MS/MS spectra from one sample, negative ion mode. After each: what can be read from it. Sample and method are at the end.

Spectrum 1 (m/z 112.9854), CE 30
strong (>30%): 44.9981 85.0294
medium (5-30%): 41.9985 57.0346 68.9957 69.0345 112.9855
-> Ion formula C2F3O2-; adduct and structure open. Some main peaks are unassigned, so the spectrum may be mixed. Retention 8.0 min.

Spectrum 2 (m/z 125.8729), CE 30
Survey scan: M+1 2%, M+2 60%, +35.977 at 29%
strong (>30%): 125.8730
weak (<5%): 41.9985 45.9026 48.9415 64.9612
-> Likely inorganic or metal-containing ion. Retention 7.7 min.

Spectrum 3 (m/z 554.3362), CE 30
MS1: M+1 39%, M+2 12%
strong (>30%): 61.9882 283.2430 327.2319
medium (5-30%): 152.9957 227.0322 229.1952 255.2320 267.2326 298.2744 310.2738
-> Candidate ion formulas, none certain: C26H54NO7P2-, score 0.65. If C26H54NO7P2-: peaks explained: 310.2738 C19H36NO2-, 298.2744 C18H36NO2-, 283.2430 C21H31-, 267.2326 C17H31O2-, 255.2320 C16H31O2-, 229.1952 C17H25-. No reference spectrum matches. Retention 6.8 min.

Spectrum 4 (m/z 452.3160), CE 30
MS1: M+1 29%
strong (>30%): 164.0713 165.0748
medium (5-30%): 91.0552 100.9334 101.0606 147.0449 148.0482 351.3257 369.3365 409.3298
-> No confident formula. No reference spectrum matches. Retention 6.8 min.

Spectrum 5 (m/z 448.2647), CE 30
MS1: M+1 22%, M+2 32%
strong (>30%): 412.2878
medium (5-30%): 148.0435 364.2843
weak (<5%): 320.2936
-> Tentatively the lipid FA 18:1 amide of methionine (C23H43NO3S, [M+Cl]-). Retention 6.9 min.
Assigned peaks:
  412.2878 C23H42NO3S- (HCl lost)
  364.2843 C22H38NO3- (CH5ClS lost)
  148.0435 C5H10NO2S-

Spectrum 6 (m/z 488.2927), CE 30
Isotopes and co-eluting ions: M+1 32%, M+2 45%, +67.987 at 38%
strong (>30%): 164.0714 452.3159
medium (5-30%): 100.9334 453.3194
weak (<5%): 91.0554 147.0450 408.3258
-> Ion formula probably C29H43ClNO3-. Retention 6.8 min.
Assigned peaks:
  452.3159 C29H42NO3- (HCl lost)
  164.0714 C9H10NO2-
  147.0450 C9H7O2-

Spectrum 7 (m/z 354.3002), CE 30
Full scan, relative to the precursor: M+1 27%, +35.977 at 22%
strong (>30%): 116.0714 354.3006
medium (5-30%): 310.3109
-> Tentatively N-Palmitoyl valine, CCCCCCCCCCCCCCCC(=O)NC(C(=O)O)C(C)C or a related isomer (C21H41NO3, [M-H]-). Retention 6.9 min.
Assigned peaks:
  354.3006 precursor
  310.3109 C20H40NO- (CO2 lost)
  116.0714 C5H10NO2-
Candidates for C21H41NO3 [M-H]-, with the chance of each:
  N-Palmitoyl valine, CCCCCCCCCCCCCCCC(=O)NC(C(=O)O)C(C)C, p=0.64
  2-(hexadecanoylamino)pentanoic acid, CCCCCCCCCCCCCCCC(=O)NC(CCC)C(=O)O, p=0.06
  none of these, p=0.30

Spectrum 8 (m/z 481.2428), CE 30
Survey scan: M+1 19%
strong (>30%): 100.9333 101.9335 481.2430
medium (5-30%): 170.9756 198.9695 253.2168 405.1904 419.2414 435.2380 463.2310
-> Mass differences fit CH2O2 to 435.2380. No confident formula. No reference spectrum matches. Retention 7.0 min.

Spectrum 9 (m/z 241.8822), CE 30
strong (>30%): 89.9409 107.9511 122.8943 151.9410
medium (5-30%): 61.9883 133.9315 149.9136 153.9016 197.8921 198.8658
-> Likely inorganic or metal-containing ion. Retention 7.9 min.

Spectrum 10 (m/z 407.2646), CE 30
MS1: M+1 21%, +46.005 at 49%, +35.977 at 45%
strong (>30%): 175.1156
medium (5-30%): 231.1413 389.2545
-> Candidate ion formulas, none certain: C21H43O3S2-, score 0.08. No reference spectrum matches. Retention 6.8 min.

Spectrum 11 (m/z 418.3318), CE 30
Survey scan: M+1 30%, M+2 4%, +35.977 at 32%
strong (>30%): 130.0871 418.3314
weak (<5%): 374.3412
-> Likely formula C26H45NO3 ([M-H]-, ion C26H44NO3-). Retention 6.9 min.
Assigned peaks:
  418.3314 precursor
  130.0871 C6H12NO2-

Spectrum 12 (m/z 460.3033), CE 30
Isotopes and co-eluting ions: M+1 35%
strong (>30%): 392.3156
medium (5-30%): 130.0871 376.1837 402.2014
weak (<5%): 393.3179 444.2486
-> Tentatively the lipid FA 18:2 amide of leucine (C24H43NO3, [M-H+HCOONa]-). Another ion of the same compound would help confirm this. Retention 6.7 min.
Assigned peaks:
  392.3156 C24H42NO3- (CHNaO2 lost)
  130.0871 C6H12NO2-

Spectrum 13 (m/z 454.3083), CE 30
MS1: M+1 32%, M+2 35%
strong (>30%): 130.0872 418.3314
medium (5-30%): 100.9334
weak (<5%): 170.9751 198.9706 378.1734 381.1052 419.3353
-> Ion formula probably C26H45ClNO3-. Retention 6.9 min.
Assigned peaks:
  418.3314 C26H44NO3- (HCl lost)
  130.0872 C6H12NO2-
Candidates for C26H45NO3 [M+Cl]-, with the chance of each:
  12-hydroxy-N-[2-(4-hydroxyphenyl)ethyl]octadecanamide, CCCCCCC(O)CCCCCCCCCCC(=O)NCCc1ccc(O)cc1, p=0.16
  C18 0 N-Acyl Dopamine, CCCCCCCCCCCCCCCCCC(=O)NCCc1ccc(O)c(O)c1, p=0.05
  none of these, p=0.79

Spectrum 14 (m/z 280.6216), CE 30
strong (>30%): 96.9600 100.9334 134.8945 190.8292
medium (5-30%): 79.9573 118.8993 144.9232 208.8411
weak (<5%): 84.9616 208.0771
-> Likely inorganic or metal-containing ion. Retention 7.5 min.

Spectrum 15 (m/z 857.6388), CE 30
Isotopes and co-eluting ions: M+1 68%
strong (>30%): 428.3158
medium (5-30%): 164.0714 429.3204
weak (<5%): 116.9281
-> Ion formula probably C54H85N2O6-. Another ion of the same compound would help confirm this. Retention 7.2 min.
Assigned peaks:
  428.3158 C27H42NO3-
  164.0714 C9H10NO2-

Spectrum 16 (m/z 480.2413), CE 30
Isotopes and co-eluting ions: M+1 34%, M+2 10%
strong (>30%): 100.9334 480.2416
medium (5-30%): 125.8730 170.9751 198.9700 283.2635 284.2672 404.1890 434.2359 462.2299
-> Mass differences fit H2O to 462.2299, CH2O2 to 434.2359. No confident formula. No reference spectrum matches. Retention 7.0 min.

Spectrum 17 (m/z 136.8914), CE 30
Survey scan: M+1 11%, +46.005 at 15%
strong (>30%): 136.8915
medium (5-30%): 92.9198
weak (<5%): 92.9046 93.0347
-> Likely inorganic or metal-containing ion. Retention 7.5 min.

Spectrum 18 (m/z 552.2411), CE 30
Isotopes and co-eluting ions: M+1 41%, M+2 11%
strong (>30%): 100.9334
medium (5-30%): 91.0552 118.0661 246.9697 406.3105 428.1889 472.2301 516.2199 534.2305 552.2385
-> Mass differences fit H2O to 534.2305, 2 H2O to 516.2199. No confident formula. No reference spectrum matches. Retention 6.8 min.

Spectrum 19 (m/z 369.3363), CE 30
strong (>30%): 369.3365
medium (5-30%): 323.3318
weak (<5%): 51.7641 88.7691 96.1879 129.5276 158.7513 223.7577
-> Ion formula C23H45O3-; adduct and structure open. A better scan would help confirm this. The spectrum may be mixed. Retention 6.9 min.

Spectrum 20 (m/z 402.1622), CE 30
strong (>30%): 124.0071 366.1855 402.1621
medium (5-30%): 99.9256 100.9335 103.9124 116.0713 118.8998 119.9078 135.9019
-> Mass differences fit HCl to 366.1855. No confident formula. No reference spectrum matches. Retention 6.8 min.

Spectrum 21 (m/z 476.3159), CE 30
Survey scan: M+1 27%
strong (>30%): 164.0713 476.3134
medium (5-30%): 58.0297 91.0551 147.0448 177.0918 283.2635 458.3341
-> Likely formula C31H43NO3 ([M-H]-, ion C31H42NO3-). Retention 6.9 min.
Assigned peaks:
  476.3134 precursor
  283.2635 C18H35O2- (C13H7NO lost)
  177.0918 C11H13O2-
  164.0713 C9H10NO2-
  147.0448 C9H7O2-
  91.0551 C7H7-
  58.0297 C2H4NO-

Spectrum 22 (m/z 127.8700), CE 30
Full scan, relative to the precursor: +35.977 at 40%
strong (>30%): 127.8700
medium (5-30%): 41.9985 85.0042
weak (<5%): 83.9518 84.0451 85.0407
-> No confident formula. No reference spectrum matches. Retention 7.6 min.

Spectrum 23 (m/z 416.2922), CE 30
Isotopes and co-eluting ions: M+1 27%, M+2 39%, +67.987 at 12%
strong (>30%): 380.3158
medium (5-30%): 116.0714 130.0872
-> Likely the lipid FA 18:1 amide of valine (C23H43NO3, [M+Cl]-). Retention 7.0 min.
Assigned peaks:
  380.3158 C23H42NO3- (HCl lost)
  130.0872 C6H12NO2-
  116.0714 C5H10NO2-

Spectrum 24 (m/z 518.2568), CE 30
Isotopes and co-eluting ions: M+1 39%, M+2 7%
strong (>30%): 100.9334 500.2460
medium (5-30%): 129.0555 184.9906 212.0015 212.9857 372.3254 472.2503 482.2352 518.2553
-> Mass differences fit H2O to 500.2460, 2 H2O to 482.2352. No confident formula. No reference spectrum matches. Retention 6.9 min.

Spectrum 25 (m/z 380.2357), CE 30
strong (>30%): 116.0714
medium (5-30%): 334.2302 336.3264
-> Candidate ion formulas, none certain: C22H35ClNO2-, score 0.31. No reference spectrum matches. The spectrum may be mixed. Retention 7.0 min.

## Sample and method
Species: Mus musculus
Acquired on: Thermo Orbitrap Exploris 120
Time: 8 weeks
Dose: 0 mg/kg
Treatment: saline control (gavage)
Extract: 80% methanol-water
Material: ileal contents
Strain: C57BL/6J
Study: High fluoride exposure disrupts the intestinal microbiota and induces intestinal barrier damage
